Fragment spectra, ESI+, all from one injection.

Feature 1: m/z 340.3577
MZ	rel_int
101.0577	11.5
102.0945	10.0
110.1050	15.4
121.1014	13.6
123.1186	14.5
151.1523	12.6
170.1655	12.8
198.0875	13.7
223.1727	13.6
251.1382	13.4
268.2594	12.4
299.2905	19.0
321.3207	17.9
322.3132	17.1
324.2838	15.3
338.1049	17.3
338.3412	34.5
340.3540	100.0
Ion formula probably C22H46NO+. A better scan would help confirm this. Retention time: 540 s.

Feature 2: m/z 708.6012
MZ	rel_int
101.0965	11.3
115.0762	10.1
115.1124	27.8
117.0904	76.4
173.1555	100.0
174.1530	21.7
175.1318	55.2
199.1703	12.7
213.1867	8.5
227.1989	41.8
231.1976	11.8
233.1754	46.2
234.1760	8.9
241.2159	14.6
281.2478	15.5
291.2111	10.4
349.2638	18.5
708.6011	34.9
Low-mass fragments fit 115.1124 C7H15O+, 115.0762 C6H11O2+. Retention time: 590 s.

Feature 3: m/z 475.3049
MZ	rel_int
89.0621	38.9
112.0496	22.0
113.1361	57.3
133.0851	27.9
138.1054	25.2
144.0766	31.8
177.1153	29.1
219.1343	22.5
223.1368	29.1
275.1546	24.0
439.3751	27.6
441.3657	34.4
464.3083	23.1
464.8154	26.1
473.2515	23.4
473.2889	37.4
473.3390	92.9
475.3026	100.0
Low-mass fragments fit 112.0496 C4H6N3O+. Retention time: 415 s.

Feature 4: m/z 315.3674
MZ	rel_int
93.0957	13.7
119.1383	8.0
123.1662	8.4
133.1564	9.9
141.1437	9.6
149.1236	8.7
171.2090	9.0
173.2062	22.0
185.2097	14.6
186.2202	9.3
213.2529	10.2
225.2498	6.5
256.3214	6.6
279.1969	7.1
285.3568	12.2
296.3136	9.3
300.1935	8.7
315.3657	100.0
Mass differences fit CH2O to 285.3568. Retention time: 459 s.

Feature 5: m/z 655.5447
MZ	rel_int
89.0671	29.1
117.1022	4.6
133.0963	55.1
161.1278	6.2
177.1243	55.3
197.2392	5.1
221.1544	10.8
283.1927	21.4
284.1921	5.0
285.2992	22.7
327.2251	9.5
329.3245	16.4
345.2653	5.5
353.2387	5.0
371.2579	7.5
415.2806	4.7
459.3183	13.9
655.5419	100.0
Low-mass fragments fit 133.0963 C5H13N2O2+, 117.1022 C5H13N2O+. Retention time: 440 s.

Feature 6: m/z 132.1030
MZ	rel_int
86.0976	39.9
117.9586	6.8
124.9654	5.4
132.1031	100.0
C6H14NO2+; most likely C6H13NO2 as [M+H]+. No structure assigned. Retention time: 393 s.
Structure candidates for C6H13NO2 [M+H]+, most likely first: Isoleucine, CCC(C)C(N)C(=O)O, p=0.10; Leucine, CC(C)CC(N)C(=O)O, p=0.05; other, p=0.85
Peak formulas, by exact mass: m/z 86.0976 C5H12N+ loss of CH2O2; m/z 132.1031 precursor

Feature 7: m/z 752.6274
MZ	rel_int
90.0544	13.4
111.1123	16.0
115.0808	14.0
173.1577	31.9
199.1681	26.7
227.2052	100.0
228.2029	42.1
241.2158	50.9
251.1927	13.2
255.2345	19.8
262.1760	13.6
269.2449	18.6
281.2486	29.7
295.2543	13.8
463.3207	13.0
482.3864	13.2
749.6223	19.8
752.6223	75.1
Low-mass fragments fit 90.0544 C3H8NO2+. Retention time: 586 s.

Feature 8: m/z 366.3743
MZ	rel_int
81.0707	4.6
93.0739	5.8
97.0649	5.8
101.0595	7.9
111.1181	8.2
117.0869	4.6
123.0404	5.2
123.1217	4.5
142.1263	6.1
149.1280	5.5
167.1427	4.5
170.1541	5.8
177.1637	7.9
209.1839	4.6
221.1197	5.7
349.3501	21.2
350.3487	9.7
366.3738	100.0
Ion formula probably C24H48NO+. A better scan would help confirm this. Retention time: 540 s.

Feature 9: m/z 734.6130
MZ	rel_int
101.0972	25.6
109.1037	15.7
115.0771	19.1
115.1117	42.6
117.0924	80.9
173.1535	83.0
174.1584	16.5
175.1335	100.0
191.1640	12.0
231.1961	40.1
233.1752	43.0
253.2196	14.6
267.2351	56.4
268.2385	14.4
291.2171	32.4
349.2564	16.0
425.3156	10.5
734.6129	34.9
Low-mass fragments fit 101.0972 C6H13O+. Retention time: 593 s.

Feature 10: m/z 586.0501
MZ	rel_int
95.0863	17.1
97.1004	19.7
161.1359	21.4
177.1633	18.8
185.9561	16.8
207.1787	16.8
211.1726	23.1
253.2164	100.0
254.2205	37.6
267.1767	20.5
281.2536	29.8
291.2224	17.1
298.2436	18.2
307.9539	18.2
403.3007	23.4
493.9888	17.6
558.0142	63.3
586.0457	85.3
Low-mass fragments fit 97.1004 C7H13+, 95.0863 C7H11+. Retention time: 590 s.

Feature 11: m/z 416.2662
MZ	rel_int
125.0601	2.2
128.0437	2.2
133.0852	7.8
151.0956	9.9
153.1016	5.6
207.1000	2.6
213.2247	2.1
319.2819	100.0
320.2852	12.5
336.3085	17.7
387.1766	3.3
[M+NH4]+ of C18H38O7S; a weak lead is 2-[2-(2-dodecoxyethoxy)ethoxy]ethyl hydrogen sulfate, CCCCCCCCCCCCOCCOCCOCCOS(=O)(=O)O or something close to it. Retention time: 362 s.
Structure candidates for C18H38O7S [M+NH4]+, most likely first: 2-[2-(2-dodecoxyethoxy)ethoxy]ethyl hydrogen sulfate, CCCCCCCCCCCCOCCOCCOCCOS(=O)(=O)O, p=0.62; other, p=0.38
Peak formulas, by exact mass: m/z 133.0852 C6H13O3+; m/z 151.0956 C6H15O4+; m/z 319.2819 C18H39O4+ loss of H3NO3S

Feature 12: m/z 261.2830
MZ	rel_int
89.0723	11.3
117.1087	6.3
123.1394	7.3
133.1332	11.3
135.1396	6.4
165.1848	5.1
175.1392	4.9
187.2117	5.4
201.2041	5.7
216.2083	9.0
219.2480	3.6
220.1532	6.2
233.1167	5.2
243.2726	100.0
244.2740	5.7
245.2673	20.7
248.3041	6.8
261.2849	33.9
Mass differences fit H2O to 243.2726. Retention time: 445 s.

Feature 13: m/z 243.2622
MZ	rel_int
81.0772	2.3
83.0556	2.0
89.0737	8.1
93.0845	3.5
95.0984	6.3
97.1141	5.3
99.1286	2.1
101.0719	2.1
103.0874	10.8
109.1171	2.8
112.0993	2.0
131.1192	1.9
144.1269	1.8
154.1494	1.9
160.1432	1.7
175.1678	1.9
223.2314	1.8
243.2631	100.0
No annotation. Retention time: 443 s.

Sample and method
Organism or sample type: Homo sapiens
Instrument: maXis
Preparation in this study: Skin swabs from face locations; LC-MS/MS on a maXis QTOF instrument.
Time: end of washout, week 4
Treatment: no cleanser (washout, water only)
Material: facial skin swab
Data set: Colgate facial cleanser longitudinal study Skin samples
Keywords: Facial cleanser, skin, temporal
